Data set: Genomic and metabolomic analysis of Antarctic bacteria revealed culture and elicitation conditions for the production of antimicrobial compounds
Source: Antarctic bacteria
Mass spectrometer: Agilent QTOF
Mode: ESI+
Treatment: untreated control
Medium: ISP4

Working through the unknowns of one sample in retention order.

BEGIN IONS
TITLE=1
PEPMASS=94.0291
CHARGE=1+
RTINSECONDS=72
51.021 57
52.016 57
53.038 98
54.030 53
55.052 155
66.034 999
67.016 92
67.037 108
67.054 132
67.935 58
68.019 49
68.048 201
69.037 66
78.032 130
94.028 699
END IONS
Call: Ion formula probably C5H4NO+. Possibly formed in the source.
Assigned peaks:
51.021 C4H3+ (loss of HNCO)
66.034 C4H4N+ (loss of CO)
67.016 C4H3O+ (loss of HCN)
94.028 C5H4NO+ (precursor)

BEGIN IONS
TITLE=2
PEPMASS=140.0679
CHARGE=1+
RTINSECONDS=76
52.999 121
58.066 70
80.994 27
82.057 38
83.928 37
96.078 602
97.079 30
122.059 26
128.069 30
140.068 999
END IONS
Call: Ion C5H11NNaO2+, likely [M+Na]+ of C5H11NO2; structure open.
Assigned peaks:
52.999 CH2NaO+ (loss of C4H9NO)
58.066 C3H8N+ (loss of C2H3NaO2)
80.994 C2H2NaO2+ (loss of C3H9N)
96.078 C4H11NNa+ (loss of CO2)
122.059 C5H9NNaO+ (loss of H2O)
140.068 C5H11NNaO2+ (precursor)

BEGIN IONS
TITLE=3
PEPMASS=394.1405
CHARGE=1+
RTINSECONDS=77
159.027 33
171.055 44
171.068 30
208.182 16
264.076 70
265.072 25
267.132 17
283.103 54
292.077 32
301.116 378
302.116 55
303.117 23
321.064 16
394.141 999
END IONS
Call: Ranked ion formulas (unconfirmed): C18H24N3O5S+ (84% of fragment height).

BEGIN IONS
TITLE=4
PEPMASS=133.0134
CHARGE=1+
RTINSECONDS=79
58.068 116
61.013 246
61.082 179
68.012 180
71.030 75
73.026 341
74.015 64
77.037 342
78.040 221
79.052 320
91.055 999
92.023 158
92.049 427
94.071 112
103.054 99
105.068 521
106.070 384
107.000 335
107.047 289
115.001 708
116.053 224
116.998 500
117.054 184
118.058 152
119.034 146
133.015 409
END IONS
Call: Ion formula probably C4H5O5+. A better scan would help confirm this. Some main peaks are unassigned, so the spectrum may be mixed.

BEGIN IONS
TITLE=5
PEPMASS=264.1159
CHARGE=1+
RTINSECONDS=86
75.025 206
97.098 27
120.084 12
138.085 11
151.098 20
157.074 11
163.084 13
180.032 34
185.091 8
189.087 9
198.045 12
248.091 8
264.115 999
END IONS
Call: Ranked ion formulas (unconfirmed): C13H18N3OS+ (48% of fragment height).

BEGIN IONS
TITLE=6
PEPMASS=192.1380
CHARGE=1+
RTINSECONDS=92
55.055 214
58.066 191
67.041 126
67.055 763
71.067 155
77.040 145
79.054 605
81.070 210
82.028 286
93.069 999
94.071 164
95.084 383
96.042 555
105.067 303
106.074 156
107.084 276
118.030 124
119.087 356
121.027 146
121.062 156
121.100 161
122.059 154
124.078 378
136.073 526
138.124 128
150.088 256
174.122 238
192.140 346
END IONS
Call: Ion C12H18NO+, likely [M+H]+ of C12H17NO; structure open.
Assigned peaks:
55.055 C4H7+
58.066 C3H8N+
67.055 C5H7+
77.040 C6H5+
79.054 C6H7+
81.070 C6H9+
82.028 C4H4NO+
93.069 C7H9+ (loss of C5H9NO)
95.084 C7H11+ (loss of C5H7NO)
107.084 C8H11+ (loss of C4H7NO)
121.100 C9H13+ (loss of C3H5NO)
122.059 C7H8NO+ (loss of C5H10)

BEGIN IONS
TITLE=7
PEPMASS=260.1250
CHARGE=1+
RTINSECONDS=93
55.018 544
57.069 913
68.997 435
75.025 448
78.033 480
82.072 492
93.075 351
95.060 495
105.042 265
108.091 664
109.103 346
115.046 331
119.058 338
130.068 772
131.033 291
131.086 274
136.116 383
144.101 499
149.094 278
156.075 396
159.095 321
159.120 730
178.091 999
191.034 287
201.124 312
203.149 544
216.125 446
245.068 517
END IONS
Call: Small ions: 95.060 C5H7N2+, 57.069 C4H9+, 55.018 C3H3O+.

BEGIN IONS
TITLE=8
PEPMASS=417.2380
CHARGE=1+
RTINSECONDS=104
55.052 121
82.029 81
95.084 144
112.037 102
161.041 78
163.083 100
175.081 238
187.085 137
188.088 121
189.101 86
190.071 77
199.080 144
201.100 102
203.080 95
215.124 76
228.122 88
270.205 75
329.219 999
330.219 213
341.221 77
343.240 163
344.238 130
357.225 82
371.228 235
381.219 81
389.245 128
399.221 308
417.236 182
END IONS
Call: Precursor loses CO to 389.245, C2H2O3 to 343.240. Small ions: 82.029 C4H4NO+, 55.052 C4H7+.

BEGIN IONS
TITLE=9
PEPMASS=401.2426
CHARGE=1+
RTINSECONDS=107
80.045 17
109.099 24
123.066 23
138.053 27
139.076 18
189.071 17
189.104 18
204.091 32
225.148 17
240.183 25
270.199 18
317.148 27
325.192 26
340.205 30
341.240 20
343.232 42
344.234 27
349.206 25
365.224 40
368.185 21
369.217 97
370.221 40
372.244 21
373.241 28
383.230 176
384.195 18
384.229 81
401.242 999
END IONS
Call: Precursor loses H2O to 383.230, CH4O to 369.217, 2 H2O to 365.224.

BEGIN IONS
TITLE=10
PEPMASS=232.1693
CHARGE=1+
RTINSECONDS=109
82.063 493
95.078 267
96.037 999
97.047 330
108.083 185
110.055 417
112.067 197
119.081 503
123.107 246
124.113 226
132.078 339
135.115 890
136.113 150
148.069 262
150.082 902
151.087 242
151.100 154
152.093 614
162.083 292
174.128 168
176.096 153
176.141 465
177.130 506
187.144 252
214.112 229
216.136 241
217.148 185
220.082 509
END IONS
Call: Small ions: 136.113 C9H14N+, 124.113 C8H14N+.

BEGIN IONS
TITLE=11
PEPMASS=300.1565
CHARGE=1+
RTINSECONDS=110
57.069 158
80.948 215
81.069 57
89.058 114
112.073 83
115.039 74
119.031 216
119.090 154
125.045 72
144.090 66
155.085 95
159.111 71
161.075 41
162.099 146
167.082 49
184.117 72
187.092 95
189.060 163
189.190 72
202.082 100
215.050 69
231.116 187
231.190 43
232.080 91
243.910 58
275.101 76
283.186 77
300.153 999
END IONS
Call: Small ions: 155.085 C12H11+, 115.039 C5H7O3+, 89.058 C4H9O2+, 57.069 C4H9+.

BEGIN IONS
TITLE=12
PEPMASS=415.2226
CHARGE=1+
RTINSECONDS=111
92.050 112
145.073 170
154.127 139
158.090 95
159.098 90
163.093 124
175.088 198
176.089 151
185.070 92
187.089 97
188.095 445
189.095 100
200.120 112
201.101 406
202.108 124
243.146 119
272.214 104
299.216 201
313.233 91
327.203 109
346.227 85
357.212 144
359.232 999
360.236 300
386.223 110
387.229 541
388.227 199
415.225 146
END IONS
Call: Precursor loses CO to 387.229.

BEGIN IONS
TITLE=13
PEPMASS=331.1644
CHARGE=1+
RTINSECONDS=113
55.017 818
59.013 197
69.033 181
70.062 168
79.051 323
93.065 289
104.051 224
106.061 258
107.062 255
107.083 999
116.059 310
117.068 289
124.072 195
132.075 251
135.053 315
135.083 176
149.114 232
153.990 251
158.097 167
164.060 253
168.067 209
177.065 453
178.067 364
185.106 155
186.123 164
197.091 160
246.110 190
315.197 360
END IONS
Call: Precursor loses C6H10O4 to 185.106. Small ions: 158.097 C11H12N+, 59.013 C2H3O2+, 55.017 C3H3O+.

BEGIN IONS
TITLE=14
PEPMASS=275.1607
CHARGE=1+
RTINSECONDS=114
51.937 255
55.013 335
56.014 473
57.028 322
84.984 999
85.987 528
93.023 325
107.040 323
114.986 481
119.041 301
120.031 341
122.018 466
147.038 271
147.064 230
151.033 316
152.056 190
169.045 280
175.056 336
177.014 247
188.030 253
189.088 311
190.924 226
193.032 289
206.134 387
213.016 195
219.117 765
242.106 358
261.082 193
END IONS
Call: Ion formula probably C15H24NaO3+. Another ion of the same compound would help confirm this. Some main peaks are unassigned, so the spectrum may be mixed.

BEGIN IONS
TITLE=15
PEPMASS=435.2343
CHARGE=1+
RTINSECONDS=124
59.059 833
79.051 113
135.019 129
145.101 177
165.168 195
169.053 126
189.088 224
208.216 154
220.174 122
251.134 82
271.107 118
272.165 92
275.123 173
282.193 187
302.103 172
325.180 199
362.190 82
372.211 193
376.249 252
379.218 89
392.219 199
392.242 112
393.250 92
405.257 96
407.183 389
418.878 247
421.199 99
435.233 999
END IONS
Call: Small ions: 145.101 C11H13+, 59.059 C2H7N2+.

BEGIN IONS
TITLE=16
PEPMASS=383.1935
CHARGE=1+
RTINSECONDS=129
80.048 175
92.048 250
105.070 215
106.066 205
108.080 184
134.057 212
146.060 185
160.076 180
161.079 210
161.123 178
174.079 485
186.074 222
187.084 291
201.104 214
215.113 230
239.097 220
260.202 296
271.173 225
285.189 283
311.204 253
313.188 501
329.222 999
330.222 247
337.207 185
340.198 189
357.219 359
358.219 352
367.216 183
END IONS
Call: Small ions: 105.070 C8H9+.

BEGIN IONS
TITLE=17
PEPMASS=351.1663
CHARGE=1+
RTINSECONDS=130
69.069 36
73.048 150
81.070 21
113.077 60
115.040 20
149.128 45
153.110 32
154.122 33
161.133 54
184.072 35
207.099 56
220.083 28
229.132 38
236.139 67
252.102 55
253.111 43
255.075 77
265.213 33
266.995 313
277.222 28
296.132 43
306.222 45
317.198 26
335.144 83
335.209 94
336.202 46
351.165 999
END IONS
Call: Small ions: 161.133 C12H17+, 69.069 C5H9+.

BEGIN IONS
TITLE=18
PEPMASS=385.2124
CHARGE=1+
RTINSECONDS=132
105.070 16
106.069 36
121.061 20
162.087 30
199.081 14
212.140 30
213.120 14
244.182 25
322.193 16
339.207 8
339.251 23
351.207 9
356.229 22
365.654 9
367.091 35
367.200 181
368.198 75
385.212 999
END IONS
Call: Precursor loses H2O to 367.200. Small ions: 105.070 C8H9+.

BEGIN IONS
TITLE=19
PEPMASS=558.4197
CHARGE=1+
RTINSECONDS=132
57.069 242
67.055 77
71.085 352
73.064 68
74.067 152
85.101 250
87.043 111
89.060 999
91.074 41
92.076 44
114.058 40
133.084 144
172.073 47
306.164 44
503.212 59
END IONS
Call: [M+NH4]+ of C27H56O10; best candidate, uncertain: CCCCCCCCCOCCOCCOCCOCCOCCOCCOCCOCCOCCO. Class: Organooxygen compounds.
Structure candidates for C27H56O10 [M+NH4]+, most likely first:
0.68 CCCCCCCCCOCCOCCOCCOCCOCCOCCOCCOCCOCCO
0.32 none of these
Assigned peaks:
57.069 C4H9+
67.055 C5H7+
71.085 C5H11+
73.064 C4H9O+
85.101 C6H13+
87.043 C4H7O2+
89.060 C4H9O2+
91.074 C4H11O2+
133.084 C6H13O3+
